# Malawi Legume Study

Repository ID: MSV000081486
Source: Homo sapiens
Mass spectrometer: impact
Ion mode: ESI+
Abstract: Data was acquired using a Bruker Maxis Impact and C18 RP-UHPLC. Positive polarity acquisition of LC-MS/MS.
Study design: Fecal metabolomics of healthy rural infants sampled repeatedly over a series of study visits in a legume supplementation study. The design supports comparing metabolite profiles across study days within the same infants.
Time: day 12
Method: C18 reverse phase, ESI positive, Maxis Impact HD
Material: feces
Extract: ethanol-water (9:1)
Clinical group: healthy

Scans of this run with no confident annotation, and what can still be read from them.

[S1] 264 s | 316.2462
85.0279 13 C4H5O2+
105.0338 7 C7H5O+
149.0591 100 C9H9O2+
150.0623 16
257.1766 5 C14H25O4+
316.2489 27 precursor
What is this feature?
Tentative composition C17H34NO4+. This scan alone may not settle the call.

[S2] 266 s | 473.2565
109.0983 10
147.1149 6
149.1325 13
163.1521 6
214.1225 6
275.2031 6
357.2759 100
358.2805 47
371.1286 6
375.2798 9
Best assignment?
C24H41O7S+; most likely C24H40O7S as [M+H]+. No structure assigned. Much of the strong signal is not assigned to this ion.

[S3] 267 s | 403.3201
101.0658 7
129.0922 8 C7H13O2+
161.1341 9
183.1168 8 C14H15+
216.1808 7
241.2020 7
255.2111 7 C19H27+
385.3087 100 C26H41O2+
386.3145 40
403.3199 58 precursor
What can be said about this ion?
C26H43O3+; most likely C26H42O3 as [M+H]+. No structure assigned.
